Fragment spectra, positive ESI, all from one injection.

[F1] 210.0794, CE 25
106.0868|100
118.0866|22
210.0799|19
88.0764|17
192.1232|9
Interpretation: Best ion formula, uncertain: C7H16NO4S+. (p = 0.79) The spectrum may be mixed. Eluted at 45 s.
Assigned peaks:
  m/z 88.0764 C4H10NO+
  m/z 106.0868 C4H12NO2+
  m/z 118.0866 C5H12NO2+ (loss of C2H4O2S)
  m/z 210.0799 precursor
Chance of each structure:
  3-[bis(2-hydroxyethyl)amino]propane-1-sulfonic acid, O=S(=O)(O)CCCN(CCO)CCO as [M+H-H2O]+, p=0.25
  2-[bis(2-hydroxyethyl)amino]-3-sulfanylpropanoic acid, O=C(O)C(CS)N(CCO)CCO as [M+H]+, p=0.09
  something else, p=0.66

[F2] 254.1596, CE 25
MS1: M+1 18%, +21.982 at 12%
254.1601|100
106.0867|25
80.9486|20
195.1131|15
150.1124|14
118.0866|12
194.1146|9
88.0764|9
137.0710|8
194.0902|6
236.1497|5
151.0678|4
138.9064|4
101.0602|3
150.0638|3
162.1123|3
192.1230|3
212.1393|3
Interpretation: Precursor loses H2O to 236.1497. Low-mass fragments fit 118.0866 C5H12NO2+, 106.0867 C4H12NO2+, 88.0764 C4H10NO+. Eluted at 47 s.

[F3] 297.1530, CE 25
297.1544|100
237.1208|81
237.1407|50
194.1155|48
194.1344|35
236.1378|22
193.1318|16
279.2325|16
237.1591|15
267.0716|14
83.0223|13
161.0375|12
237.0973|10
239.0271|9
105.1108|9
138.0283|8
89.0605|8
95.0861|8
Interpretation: Low-mass fragments fit 95.0861 C7H11+, 89.0605 C4H9O2+. The spectrum may be mixed. Eluted at 48 s.

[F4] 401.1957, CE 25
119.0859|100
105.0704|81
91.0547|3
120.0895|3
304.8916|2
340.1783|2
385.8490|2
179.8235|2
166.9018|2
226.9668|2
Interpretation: [M+H]+ of C23H28O6; a weak lead is CCc1ccc(C2OC3COC(c4ccc(C)cc4)OC3C(C(O)CO)O2)cc1 or something close to it. (p = 0.51). Eluted at 56 s.
Assigned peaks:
  m/z 105.0704 C8H9+
  m/z 119.0859 C9H11+
Chance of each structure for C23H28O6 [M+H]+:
  CCc1ccc(C2OC3COC(c4ccc(C)cc4)OC3C(C(O)CO)O2)cc1, p=0.18
  CCc1ccc(C2OCC3OC(c4ccc(C)cc4)OC(C(O)CO)C3O2)cc1, p=0.13
  Cc1ccc(C2OCC3OC(c4ccc(C)c(C)c4)OC(C(O)CO)C3O2)cc1, p=0.10
  Cc1ccc(C2OC3COC(c4ccc(C)c(C)c4)OC3C(C(O)CO)O2)cc1, p=0.06
  something else, p=0.53

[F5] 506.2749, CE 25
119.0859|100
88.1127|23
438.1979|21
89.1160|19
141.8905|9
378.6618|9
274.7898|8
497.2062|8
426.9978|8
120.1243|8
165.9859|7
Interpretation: Formula candidates: C27H40NO8+ (score 0.11, explains 34%). Low-mass fragments fit 119.0859 C9H11+, 88.1127 C5H14N+. Eluted at 56 s.

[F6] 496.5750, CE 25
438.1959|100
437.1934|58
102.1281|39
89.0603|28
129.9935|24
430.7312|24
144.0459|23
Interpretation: Low-mass fragments fit 102.1281 C6H16N+, 89.0603 C4H9O2+. Eluted at 62 s.

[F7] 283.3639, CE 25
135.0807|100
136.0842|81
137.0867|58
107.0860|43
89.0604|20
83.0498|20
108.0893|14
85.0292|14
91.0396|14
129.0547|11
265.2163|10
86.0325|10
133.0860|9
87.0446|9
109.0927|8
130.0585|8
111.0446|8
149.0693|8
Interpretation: Low-mass fragments fit 83.0498 C5H7O+. Eluted at 64 s.

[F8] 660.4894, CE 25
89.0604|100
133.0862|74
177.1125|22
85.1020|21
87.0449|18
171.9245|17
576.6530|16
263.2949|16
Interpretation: [M+NH4]+ of C32H66O12; a weak lead is CCCCCCCCCCOCCOCCOCCOCCOCCOCCOCCOCCOCCOCCOCCO or something close to it. (p = 0.57). Eluted at 76 s.
Assigned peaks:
  m/z 85.1020 C6H13+
  m/z 87.0449 C4H7O2+
  m/z 89.0604 C4H9O2+
  m/z 133.0862 C6H13O3+
  m/z 177.1125 C8H17O4+
Chance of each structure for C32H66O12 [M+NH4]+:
  CCCCCCCCCCOCCOCCOCCOCCOCCOCCOCCOCCOCCOCCOCCO, p=0.57
  something else, p=0.43

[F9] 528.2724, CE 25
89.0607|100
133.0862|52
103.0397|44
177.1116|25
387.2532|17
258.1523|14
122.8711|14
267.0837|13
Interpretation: Low-mass fragments fit 133.0862 C6H13O3+, 103.0397 C4H7O3+. Eluted at 78 s.

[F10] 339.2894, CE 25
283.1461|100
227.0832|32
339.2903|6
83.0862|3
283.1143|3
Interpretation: Best ion formula, uncertain: C21H39O3+. This scan alone may not settle the call. Much of the strong signal is not assigned to this ion. The spectrum may be mixed. Eluted at 86 s.

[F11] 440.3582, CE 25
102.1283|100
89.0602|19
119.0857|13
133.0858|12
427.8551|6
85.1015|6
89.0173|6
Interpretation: Low-mass fragments fit 119.0857 C9H11+, 102.1283 C6H16N+, 89.0602 C4H9O2+, 85.1015 C6H13+. The spectrum may be mixed. Eluted at 86 s.

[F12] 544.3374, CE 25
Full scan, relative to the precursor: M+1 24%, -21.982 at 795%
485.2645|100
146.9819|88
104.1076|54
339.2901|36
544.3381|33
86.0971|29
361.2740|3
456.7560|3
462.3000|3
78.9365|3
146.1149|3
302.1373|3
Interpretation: Composition C26H52NNaO7P+; not identified further. Class: Glycerophospholipids. (p = 1.00). Eluted at 108 s.
Assigned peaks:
  m/z 86.0971 C5H12N+
  m/z 104.1076 C5H14NO+
  m/z 146.9819 C2H5NaO4P+
  m/z 339.2901 C21H39O3+
  m/z 544.3381 precursor

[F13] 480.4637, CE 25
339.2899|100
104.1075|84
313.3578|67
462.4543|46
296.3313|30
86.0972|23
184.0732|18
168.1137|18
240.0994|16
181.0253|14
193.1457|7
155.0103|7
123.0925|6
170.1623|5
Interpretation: Precursor loses H2O to 462.4543. Low-mass fragments fit 168.1137 C8H14N3O+, 123.0925 C7H11N2+, 104.1075 C5H14NO+, 86.0972 C5H12N+. The spectrum may be mixed. Eluted at 118 s.

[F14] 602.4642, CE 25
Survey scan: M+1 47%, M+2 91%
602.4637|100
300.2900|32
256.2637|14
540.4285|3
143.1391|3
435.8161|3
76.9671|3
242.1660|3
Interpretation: Unknown. Eluted at 234 s.

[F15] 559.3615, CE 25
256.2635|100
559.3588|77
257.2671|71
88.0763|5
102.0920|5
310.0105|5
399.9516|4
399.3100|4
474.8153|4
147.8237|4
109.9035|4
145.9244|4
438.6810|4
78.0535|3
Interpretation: Low-mass fragments fit 102.0920 C5H12NO+, 88.0763 C4H10NO+. The spectrum may be mixed. Eluted at 247 s.

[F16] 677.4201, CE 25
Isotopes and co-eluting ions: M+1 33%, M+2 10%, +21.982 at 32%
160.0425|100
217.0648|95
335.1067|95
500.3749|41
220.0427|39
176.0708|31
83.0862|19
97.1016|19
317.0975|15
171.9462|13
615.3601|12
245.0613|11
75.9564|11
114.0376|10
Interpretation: Low-mass fragments fit 97.1016 C7H13+, 83.0862 C6H11+. Eluted at 248 s.

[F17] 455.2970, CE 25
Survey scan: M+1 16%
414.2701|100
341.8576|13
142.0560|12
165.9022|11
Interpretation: Best ion formula, uncertain: C21H45NO7P+. What was isolated is the M+1 isotope of that ion. Eluted at 262 s.

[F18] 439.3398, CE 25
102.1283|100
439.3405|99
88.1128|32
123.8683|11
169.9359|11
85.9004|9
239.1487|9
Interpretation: Low-mass fragments fit 102.1283 C6H16N+, 88.1128 C5H14N+. The spectrum may be mixed. Eluted at 269 s.

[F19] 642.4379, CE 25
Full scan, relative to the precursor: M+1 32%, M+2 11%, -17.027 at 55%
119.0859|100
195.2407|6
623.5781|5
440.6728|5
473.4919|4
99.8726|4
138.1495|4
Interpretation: Formula candidates: C38H60NO7+ (score 0.15, explains 43%). Low-mass fragments fit 119.0859 C9H11+. Eluted at 315 s.

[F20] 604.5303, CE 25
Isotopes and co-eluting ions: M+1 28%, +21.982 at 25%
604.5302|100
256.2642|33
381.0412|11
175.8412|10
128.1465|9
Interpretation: Best ion formula, uncertain: C38H70NO4+. (p = 0.59). Eluted at 332 s.
Assigned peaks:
  m/z 256.2642 C16H34NO+
  m/z 604.5302 precursor

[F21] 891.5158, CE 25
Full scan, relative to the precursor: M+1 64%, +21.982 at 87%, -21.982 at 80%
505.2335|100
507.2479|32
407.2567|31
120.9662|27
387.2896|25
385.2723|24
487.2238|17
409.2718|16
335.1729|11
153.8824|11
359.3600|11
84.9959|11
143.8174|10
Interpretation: Likely formula C50H77O10P ([M+Na]+, ion C50H77NaO10P+). Class: Glycerophospholipids. (p = 0.77). Eluted at 343 s.
Assigned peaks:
  m/z 387.2896 C23H40NaO3+
  m/z 487.2238 C25H37NaO6P+
  m/z 505.2335 C25H39NaO7P+

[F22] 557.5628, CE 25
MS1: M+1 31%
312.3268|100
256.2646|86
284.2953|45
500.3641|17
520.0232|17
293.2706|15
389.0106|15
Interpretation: Formula candidates: C34H73N2O3+ (score 0.30, explains 62%). Eluted at 347 s.

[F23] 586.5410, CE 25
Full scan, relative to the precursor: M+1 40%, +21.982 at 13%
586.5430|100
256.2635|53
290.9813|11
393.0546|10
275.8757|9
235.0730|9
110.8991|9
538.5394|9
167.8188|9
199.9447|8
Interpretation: Best ion formula, uncertain: C35H72NO5+. Eluted at 352 s.

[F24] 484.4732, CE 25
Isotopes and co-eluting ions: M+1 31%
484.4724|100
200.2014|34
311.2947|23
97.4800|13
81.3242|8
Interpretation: Best ion formula, uncertain: C30H62NO3+. This scan alone may not settle the call. Eluted at 372 s.

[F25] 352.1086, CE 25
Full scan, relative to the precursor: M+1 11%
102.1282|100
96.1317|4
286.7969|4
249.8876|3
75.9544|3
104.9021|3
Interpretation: Formula candidates: C9H22NO13+ (score 0.45, explains 53%). Low-mass fragments fit 102.1282 C6H16N+. Eluted at 382 s.

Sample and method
Source: Homo sapiens
Mass spectrometer: Thermo Q Exactive Orbitrap
This injection: extract: methanol-chloroform lipid extraction; genotype: STBD1 knockdown (shSTBD1); medium: DMEM with 10% fetal bovine serum; material: renal cancer cells; method: positive ion mode; strain: RCC4
Title: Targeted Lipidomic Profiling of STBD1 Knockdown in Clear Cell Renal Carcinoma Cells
